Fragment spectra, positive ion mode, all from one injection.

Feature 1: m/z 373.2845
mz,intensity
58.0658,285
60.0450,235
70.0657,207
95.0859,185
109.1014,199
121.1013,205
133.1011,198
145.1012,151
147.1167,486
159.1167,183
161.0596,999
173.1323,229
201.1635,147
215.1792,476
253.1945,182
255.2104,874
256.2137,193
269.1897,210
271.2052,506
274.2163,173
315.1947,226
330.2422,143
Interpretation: Formula candidates: C23H37N2O2+ (score 0.62, explains 74%). If right, neutral C23H36N2O2, [M+H]+. Assuming C23H37N2O2+: assigned ions: 330.2422 C21H32NO2+, 274.2163 C18H28NO+, 271.2052 C19H27O+, 269.1897 C19H25O+, 255.2104 C19H27+, 253.1945 C19H25+, 215.1792 C16H23+, 201.1635 C15H21+, 161.0596 C10H9O2+, 109.1014 C8H13+, 95.0859 C7H11+, 70.0657 C4H8N+, 60.0450 C2H6NO+, 58.0658 C3H8N+. RT = 376 s

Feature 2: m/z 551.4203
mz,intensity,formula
58.0658,48,C3H8N+
60.0450,79,C2H6NO+
70.0657,73,C4H8N+
74.0970,133,C4H12N+
81.0704,68,C6H9+
93.0702,55,C7H9+
95.0860,91,C7H11+
107.0857,81,C8H11+
109.1015,84,C8H13+
119.0856,69,C9H11+
121.1013,72,
133.1014,61,
135.1168,121,
145.1011,43,
147.1171,44,
159.1167,59,
161.1326,42,
213.1636,44,C16H21+
253.1944,56,C19H25+
299.2004,41,C20H27O2+
494.3619,48,C32H48NO3+ loss of C3H7N
551.4212,999,C35H55N2O3+ (precursor)
Interpretation: Ion formula probably C35H55N2O3+. Confidence 0.80. RT = 379 s

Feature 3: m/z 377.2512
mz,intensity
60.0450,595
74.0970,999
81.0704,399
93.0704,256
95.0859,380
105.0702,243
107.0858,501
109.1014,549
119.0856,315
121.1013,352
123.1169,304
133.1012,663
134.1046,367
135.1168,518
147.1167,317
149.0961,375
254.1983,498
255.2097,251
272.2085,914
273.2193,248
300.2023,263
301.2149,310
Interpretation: Ion formula C22H34NO4+; adduct and structure open. What was isolated is the M+1 isotope of that ion. Confidence 0.97. RT = 379 s

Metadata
Source given for the study: environmental samples
Mass spectrometer: Q Exactive HF
Preparation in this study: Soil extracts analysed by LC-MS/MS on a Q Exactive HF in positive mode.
Study design: Non-targeted LC-MS/MS profiling of the soil metabolome from a forest, sampled. The runs are soil samples with blanks and pooled QC; no treatment groups are defined.
Sample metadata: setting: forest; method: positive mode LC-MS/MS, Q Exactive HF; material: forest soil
Study: Tuebingen Forest Soil Meta-Metabolome
